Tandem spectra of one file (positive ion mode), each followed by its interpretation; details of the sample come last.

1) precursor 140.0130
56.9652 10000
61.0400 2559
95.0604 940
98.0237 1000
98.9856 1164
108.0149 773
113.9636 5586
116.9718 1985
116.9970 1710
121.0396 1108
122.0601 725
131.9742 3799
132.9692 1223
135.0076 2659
No formula scored well. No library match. Eluted at 5.4 min.

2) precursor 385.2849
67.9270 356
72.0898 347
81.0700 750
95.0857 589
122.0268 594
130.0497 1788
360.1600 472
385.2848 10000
Small ions: 130.0497 C5H8NO3+, 95.0857 C7H11+, 81.0700 C6H9+. No formula scored well. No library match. Eluted at 5.5 min.

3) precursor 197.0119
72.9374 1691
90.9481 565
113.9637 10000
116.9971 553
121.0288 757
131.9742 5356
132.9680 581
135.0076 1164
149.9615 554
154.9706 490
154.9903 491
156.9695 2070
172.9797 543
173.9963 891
Likely inorganic or metal-containing ion. Eluted at 5.5 min.

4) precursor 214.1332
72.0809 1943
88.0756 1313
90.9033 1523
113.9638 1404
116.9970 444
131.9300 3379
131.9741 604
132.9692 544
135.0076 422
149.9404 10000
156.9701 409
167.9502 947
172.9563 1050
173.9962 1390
Small ions: 72.0809 C4H10N+. No formula scored well. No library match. Eluted at 5.5 min.

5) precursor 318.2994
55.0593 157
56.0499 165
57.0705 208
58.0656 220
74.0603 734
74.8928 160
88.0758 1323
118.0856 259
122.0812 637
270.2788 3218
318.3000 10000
[M+H]+ of C18H39NO3; a weak lead is N,N-bis(2-hydroxyethyl)tetradecan-1-amine oxide, CCCCCCCCCCCCCC[N+]([O-])(CCO)CCO or something close to it. Likely class: Organonitrogen compounds. Eluted at 5.6 min.
Assigned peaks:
- 56.0499: C3H6N+
- 57.0705: C4H9+
- 58.0656: C3H8N+
- 74.0603: C3H8NO+
- 88.0758: C4H10NO+
- 118.0856: C5H12NO2+
- 122.0812: C4H12NO3+ loss of C14H28
- 270.2788: C17H36NO+ loss of CH4O2
- 318.3000: precursor
Structure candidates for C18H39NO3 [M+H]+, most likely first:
- N,N-bis(2-hydroxyethyl)tetradecan-1-amine oxide, CCCCCCCCCCCCCC[N+]([O-])(CCO)CCO, p=0.68
- none of these, p=0.32

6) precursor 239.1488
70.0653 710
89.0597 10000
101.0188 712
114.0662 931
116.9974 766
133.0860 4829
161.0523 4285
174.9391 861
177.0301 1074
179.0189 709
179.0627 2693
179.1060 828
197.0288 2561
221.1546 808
Tentatively pentaethylene glycol, OCCOCCOCCOCCOCCO (C10H22O6, [M+H]+). Eluted at 5.7 min.
Assigned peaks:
- 89.0597: C4H9O2+ loss of C6H14O4
- 133.0860: C6H13O3+ loss of C4H10O3
Structure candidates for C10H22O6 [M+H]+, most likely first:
- pentaethylene glycol, OCCOCCOCCOCCOCCO, p=0.52
- none of these, p=0.48

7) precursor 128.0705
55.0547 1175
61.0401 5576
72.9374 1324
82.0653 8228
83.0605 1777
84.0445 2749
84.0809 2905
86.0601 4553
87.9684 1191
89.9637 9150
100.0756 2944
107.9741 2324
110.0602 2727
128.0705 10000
Ion formula C6H10NO2+; adduct and structure open. Another ion of the same compound would help confirm this. Eluted at 5.7 min.
Assigned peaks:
- 55.0547: C4H7+ loss of C2H3NO2
- 82.0653: C5H8N+ loss of CH2O2
- 84.0445: C4H6NO+ loss of C2H4O
- 84.0809: C5H10N+ loss of CO2
- 86.0601: C4H8NO+ loss of C2H2O
- 100.0756: C5H10NO+ loss of CO
- 110.0602: C6H8NO+ loss of H2O
- 128.0705: precursor

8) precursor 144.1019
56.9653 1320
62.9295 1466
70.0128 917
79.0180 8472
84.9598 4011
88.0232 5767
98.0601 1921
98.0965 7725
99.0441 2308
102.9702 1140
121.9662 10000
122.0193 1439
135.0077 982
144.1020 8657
Ion formula C7H14NO2+; adduct and structure open. Eluted at 5.7 min.

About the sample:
Species: Homo sapiens
Mass spectrometer: Q Exactive
Preparation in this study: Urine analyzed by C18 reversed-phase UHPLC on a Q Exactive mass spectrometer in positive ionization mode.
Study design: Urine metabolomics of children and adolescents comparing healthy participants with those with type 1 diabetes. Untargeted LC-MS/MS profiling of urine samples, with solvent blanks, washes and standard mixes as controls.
Sample: clinical group: healthy; method: C18 RP-UHPLC positive mode, Q Exactive; material: urine
Dataset: SEED Grants - - Urine
Repository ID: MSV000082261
